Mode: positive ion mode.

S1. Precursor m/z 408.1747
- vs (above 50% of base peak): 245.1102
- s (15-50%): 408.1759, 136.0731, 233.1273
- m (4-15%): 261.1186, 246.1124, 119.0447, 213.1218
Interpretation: The ion is C19H26N3O7+. Elutes at 45 s.

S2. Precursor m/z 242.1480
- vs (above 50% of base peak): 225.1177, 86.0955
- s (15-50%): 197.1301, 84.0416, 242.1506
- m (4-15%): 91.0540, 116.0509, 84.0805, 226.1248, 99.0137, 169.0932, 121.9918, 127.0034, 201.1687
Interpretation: The ion is C11H20N3O3+. A better scan would help confirm this. Elutes at 63 s.

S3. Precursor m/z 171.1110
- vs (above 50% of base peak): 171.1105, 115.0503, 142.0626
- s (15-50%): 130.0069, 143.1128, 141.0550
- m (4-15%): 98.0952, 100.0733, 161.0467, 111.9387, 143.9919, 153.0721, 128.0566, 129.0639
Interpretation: Mass differences fit C3H6 to 129.0639. Small ions: 98.0952 C6H12N+. Elutes at 51 s.

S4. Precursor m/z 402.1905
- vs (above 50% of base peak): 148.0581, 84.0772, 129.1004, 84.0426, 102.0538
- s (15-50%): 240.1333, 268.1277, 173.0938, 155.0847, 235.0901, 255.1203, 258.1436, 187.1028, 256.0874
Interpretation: Small ions: 155.0847 C12H11+, 102.0538 C4H8NO2+. Elutes at 40 s.

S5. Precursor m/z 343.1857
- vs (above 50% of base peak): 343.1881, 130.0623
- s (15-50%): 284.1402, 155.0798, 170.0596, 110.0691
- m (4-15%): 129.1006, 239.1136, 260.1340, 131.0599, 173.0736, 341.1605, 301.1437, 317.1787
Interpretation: Ion formula probably C17H23N6O2+. A better scan would help confirm this. Elutes at 57 s.

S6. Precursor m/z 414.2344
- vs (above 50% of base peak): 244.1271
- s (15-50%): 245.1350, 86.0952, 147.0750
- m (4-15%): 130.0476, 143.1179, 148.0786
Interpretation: Ion formula probably C18H32N5O6+. Confidence 0.77. Elutes at 68 s.

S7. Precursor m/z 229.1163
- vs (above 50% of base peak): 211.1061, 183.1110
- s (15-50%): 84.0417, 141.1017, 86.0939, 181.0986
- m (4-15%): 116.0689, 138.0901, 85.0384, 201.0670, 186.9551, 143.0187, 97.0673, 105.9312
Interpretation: Likely formula C10H16N2O4 ([M+H]+, ion C10H17N2O4+). A better scan would help confirm this. Confidence 0.80. Elutes at 49 s.

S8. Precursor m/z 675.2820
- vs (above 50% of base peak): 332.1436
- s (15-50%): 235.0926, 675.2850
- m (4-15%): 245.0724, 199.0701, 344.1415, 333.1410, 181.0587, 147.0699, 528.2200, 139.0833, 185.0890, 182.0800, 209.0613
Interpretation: Likely formula C27H42N6O14 ([M+H]+, ion C27H43N6O14+). Class: Polypeptides. A better scan would help confirm this. Confidence 0.89. Elutes at 70 s.
Ranked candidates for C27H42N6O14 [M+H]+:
- 9% CC(C)C(NC(=O)C(CC(=O)O)NC(=O)C(N)CCC(=O)O)C(=O)N1CCCC1C(=O)NC(CO)C(=O)NC(CCC(=O)O)C(=O)O (in silico)
- 3% CC(C)C(NC(=O)C(CCC(=O)O)NC(=O)C(N)CC(=O)O)C(=O)N1CCCC1C(=O)NC(CO)C(=O)NC(CCC(=O)O)C(=O)O (in silico)
- 88% not listed

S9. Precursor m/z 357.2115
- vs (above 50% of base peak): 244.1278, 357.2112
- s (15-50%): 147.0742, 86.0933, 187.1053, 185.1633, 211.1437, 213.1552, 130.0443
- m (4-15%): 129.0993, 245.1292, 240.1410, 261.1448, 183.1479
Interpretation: Fragments: 244.1278 C10H18N3O4+, 185.1633 C10H21N2O+. Ion formula probably C16H29N4O5+. Confidence 0.58. Elutes at 38 s.
Ranked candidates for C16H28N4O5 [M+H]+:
- 14% Leu-Pro-Gln, CC(C)CC(N)C(=O)N1CCCC1C(=O)NC(CCC(N)=O)C(=O)O
- 8% Ile-Pro-Gln, CCC(C)C(N)C(=O)N1CCCC1C(=O)NC(CCC(N)=O)C(=O)O
- 78% not listed

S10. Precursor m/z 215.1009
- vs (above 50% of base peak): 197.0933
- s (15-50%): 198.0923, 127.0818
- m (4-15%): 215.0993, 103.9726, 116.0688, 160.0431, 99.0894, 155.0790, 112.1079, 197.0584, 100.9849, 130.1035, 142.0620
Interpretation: Ion formula probably C9H15N2O4+. A better scan would help confirm this. Elutes at 35 s.

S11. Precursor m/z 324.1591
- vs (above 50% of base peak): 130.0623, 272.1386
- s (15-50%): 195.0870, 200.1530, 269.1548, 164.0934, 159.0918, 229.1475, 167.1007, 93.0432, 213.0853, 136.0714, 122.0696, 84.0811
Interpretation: Ion formula probably C20H22NO3+. Elutes at 53 s.

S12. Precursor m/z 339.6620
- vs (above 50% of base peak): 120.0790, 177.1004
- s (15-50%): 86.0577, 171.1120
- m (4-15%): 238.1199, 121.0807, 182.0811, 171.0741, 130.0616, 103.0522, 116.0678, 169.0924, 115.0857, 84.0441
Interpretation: Small ions: 115.0857 C5H11N2O+, 84.0441 C4H6NO+. Elutes at 61 s.

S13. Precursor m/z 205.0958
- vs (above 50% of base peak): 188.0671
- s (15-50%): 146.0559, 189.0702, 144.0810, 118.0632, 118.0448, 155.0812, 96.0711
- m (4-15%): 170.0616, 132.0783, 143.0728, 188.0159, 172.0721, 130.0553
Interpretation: The ion is C11H13N2O2+. A better scan would help confirm this. Elutes at 58 s.

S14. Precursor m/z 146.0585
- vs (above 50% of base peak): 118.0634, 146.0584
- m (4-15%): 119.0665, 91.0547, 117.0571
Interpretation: Ion formula probably C7H9NNaO+. A better scan would help confirm this. Confidence 0.70. Elutes at 51 s.

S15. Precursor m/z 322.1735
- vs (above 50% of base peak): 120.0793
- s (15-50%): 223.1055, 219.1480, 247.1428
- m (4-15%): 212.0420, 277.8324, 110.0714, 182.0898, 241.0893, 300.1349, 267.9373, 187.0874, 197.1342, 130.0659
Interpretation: Likely formula C16H23N3O4 ([M+H]+, ion C16H24N3O4+). A better scan would help confirm this. Confidence 0.74. Elutes at 72 s.
Ranked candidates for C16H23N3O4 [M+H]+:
- 11% Phe-Val-Gly, CC(C)C(NC(=O)C(N)Cc1ccccc1)C(=O)NCC(=O)O
- 6% Phe-Gly-Val, CC(C)C(NC(=O)CNC(=O)C(N)Cc1ccccc1)C(=O)O
- 5% Val-Phe-Gly, CC(C)C(N)C(=O)NC(Cc1ccccc1)C(=O)NCC(=O)O
- 78% not listed

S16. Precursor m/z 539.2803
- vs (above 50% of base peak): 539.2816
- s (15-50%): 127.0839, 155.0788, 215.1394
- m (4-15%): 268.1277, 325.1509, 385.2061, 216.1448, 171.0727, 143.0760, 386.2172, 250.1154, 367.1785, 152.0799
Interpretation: Likely formula C24H38N6O8 ([M+H]+, ion C24H39N6O8+). Class: Polypeptides. A better scan would help confirm this. Confidence 0.90. Elutes at 77 s.
Ranked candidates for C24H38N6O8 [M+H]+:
- 17% CC(C)C(NC(=O)C1CCCN1C(=O)CNC(=O)C1CC(O)CN1C(=O)C1CCCN1C(=O)CN)C(=O)O (in silico)
- 83% not listed

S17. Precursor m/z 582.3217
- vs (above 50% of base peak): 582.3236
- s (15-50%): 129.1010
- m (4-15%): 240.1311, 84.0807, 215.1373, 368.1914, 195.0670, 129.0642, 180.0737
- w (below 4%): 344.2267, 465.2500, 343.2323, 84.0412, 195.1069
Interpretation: Ion formula probably C26H44N7O8+. A better scan would help confirm this. Confidence 0.71. Elutes at 46 s.
Ranked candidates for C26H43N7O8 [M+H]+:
- 13% CC(C)C(NC(=O)C1CCCN1C(=O)C(CCCCN)NC(=O)C(CCC(N)=O)NC(=O)C1CCC(=O)N1)C(=O)O (in silico)
- 87% not listed

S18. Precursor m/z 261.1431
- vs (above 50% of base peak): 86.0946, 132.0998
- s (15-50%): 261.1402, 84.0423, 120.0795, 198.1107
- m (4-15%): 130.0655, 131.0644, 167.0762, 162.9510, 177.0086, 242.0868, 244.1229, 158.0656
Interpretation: Assigned ions: 198.1107 C10H16NO3+, 130.0655 C9H8N+, 120.0795 C8H10N+. Ion formula probably C11H21N2O5+. Much of the strong signal is not assigned to this ion. Elutes at 60 s.

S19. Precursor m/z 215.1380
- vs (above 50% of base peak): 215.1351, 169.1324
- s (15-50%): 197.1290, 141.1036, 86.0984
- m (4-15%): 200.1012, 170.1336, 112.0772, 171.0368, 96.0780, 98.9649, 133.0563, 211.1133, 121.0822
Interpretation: Mass differences fit CH2O2 to 169.1324. Elutes at 42 s.

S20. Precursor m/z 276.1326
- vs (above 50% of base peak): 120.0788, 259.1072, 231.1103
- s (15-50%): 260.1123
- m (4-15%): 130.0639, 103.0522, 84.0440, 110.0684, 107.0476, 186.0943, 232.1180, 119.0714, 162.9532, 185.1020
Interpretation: Likely formula C14H17N3O3 ([M+H]+, ion C14H18N3O3+). A better scan would help confirm this. Confidence 0.78. Elutes at 71 s.

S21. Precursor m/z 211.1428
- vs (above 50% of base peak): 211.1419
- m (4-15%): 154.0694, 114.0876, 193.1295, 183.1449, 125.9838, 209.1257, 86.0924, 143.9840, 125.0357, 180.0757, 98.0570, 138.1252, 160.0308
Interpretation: Ion formula probably C11H19N2O2+. Elutes at 42 s.

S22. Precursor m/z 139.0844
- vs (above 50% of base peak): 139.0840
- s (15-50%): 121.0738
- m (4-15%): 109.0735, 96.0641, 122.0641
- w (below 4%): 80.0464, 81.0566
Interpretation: Mass differences fit H2O to 121.0738, CH2O to 109.0735. Elutes at 46 s.

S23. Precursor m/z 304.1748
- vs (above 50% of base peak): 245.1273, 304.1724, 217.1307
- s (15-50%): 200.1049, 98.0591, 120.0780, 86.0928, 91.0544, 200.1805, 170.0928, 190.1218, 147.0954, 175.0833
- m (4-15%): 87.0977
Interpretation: Small ions: 91.0544 C7H7+. Possible markers: 91.0544 (benzyl or tropylium). Elutes at 70 s.

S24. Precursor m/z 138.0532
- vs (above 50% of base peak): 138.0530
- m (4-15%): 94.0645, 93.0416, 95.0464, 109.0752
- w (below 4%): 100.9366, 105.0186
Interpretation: Mass differences fit HNCO to 95.0464. Small ions: 94.0645 C6H8N+. Elutes at 42 s.

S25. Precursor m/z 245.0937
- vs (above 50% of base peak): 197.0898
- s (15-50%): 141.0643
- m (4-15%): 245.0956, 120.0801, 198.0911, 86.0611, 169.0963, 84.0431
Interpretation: Ion formula probably C10H17N2O3S+. A better scan would help confirm this. Much of the strong signal is not assigned to this ion. Elutes at 55 s.

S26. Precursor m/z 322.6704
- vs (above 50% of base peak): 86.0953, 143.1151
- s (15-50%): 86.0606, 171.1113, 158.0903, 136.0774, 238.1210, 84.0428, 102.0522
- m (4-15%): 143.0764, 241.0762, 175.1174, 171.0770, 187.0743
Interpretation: Small ions: 86.0953 C5H12N+, 86.0606 C4H8NO+. Possible markers: 86.0953 (leucine or isoleucine immonium). Elutes at 35 s.

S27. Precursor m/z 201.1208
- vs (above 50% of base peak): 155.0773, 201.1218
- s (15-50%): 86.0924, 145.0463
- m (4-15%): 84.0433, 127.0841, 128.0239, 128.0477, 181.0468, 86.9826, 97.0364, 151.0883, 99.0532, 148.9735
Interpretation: Unknown. Elutes at 57 s.

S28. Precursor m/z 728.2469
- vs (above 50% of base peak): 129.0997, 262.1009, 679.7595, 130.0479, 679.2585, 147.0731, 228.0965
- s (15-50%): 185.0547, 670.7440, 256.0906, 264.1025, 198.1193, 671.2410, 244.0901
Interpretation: No confident match or formula. Elutes at 41 s.

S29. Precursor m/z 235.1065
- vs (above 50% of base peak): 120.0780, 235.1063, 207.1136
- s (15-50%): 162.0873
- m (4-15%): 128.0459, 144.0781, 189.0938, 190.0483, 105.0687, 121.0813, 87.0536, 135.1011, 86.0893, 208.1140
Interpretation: The ion is C12H15N2O3+. A better scan would help confirm this. Elutes at 61 s.

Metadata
Organism listed for the study: Homo sapiens
Mass spectrometer: maXis
Study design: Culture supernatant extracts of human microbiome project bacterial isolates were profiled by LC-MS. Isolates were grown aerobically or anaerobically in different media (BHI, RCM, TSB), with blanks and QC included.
Medium: brain heart infusion broth
Extract: SPE, 100% methanol elution
Material: culture supernatant
Method: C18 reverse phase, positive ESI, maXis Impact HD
Setting: anaerobic
Strain: Bifidobacterium longum subsp. longum 1-6B
Study: HMP cultures full set
